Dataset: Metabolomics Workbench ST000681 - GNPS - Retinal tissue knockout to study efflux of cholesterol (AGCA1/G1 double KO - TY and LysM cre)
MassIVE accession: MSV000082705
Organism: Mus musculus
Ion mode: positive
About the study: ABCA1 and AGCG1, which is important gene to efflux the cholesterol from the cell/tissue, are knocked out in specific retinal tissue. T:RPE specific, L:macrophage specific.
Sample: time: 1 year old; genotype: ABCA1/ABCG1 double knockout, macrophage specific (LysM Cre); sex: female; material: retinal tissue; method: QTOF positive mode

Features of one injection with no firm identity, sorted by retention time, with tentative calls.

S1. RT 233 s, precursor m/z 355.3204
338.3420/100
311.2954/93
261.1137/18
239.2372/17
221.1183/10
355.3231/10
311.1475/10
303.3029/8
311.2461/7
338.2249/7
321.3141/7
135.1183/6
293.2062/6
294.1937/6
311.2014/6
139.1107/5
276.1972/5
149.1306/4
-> Ion formula probably C22H43O3+.

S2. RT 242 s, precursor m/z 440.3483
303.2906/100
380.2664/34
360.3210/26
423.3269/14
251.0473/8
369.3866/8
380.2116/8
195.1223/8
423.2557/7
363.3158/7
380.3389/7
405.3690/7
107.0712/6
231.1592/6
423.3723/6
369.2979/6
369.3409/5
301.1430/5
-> Formula candidates: C24H46N3O4+ (score 0.15, explains 47%). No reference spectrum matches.

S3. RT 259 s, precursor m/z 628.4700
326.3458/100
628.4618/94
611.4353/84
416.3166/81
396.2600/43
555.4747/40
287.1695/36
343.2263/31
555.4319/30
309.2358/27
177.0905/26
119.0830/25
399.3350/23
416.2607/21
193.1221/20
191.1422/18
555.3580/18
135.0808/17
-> Low-mass fragments fit 135.0808 C9H11O+. Formula: undetermined. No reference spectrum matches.

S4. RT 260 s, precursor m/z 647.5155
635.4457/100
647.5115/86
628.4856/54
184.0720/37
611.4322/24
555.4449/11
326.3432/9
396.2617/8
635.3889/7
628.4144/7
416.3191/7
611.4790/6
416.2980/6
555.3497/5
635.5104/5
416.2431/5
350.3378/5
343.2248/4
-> Ion formula probably C35H72N2O6P+. This scan alone may not settle the call. Some main peaks are unassigned, so the spectrum may be mixed.

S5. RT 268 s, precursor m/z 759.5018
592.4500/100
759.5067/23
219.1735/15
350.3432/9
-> Formula: undetermined. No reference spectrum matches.

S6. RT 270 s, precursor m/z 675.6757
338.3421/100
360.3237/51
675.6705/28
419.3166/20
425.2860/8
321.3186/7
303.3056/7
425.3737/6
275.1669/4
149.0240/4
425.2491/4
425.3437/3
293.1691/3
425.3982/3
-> Tentatively the lipid FA 22:1 amide (C22H43NO, [2M+H]+). Another ion of the same compound would help confirm this. Estimated probability 0.60.
Peaks:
- 675.6705 = C44H87N2O2+ precursor
- 338.3421 = C22H44NO+
- 303.3056 = C22H39+

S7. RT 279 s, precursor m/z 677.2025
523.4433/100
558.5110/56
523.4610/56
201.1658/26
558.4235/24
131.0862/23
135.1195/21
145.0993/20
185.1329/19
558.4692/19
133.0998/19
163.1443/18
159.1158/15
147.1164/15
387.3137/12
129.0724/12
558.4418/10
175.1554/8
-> Low-mass fragments fit 163.1443 C7H19N2O2+, 147.1164 C11H15+, 131.0862 C10H11+. Formula: undetermined. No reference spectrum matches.

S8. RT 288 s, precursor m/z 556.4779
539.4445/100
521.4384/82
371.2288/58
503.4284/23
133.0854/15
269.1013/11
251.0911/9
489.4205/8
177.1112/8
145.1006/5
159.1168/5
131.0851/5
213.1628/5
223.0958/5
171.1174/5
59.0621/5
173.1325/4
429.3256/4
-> Neutral losses: H2O + NH3 to 521.4384. Low-mass fragments fit 159.1168 C12H15+, 145.1006 C11H13+, 131.0851 C10H11+. Formula: undetermined. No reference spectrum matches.

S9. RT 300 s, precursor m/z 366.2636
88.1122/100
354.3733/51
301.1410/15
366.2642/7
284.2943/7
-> Ion formula probably C21H36NO4+. Estimated probability 0.85.
Candidates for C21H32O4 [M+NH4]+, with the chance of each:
- CC(=O)C1(O)CCC2C3CCC4CC(O)CCC4(C)C3C(=O)CC21C 12%
- something else 88%
Peaks:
- 366.2642 = C21H36NO4+ precursor
- 88.1122 = C5H14N+

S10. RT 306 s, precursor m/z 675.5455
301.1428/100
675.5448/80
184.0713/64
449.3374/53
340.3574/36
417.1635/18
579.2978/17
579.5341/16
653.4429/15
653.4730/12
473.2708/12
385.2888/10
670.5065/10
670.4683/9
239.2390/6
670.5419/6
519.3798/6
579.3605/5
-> Ion formula probably C37H76N2O6P+.

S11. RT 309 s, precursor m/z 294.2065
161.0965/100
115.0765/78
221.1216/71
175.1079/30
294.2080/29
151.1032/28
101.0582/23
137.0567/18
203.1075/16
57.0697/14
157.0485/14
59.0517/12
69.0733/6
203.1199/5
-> Ion formula C17H28NO3+; adduct and structure open.

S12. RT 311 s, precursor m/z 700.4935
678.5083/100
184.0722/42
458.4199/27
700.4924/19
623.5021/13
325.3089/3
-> Ion formula probably C36H72NNaO8P+. Another ion of the same compound would help confirm this.

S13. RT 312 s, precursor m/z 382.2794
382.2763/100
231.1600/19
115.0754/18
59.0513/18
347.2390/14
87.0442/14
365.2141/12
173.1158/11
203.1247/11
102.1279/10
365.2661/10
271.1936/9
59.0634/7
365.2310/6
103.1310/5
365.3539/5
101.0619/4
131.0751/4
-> Low-mass fragments fit 115.0754 C6H11O2+, 102.1279 C6H16N+, 87.0442 C4H7O2+. Formula: undetermined. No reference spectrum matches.

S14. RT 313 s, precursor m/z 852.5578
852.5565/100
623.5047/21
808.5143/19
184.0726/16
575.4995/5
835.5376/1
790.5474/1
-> Ion formula probably C43H83NO13P+. Class: Glycerophospholipids. This scan alone may not settle the call. Estimated probability 0.90.
Peaks:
- 852.5565 = C43H83NO13P+ precursor
- 623.5047 = C41H67O4+
- 184.0726 = C5H15NO4P+

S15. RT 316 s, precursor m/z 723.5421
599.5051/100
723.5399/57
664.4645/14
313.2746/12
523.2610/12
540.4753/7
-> Probably SM 34:2;O2, C39H77N2O6P, as [M+Na]+. Estimated probability 0.77.
Peaks:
- 723.5399 = C39H77N2NaO6P+ precursor
- 664.4645 = C36H68NNaO6P+ loss of C3H9N
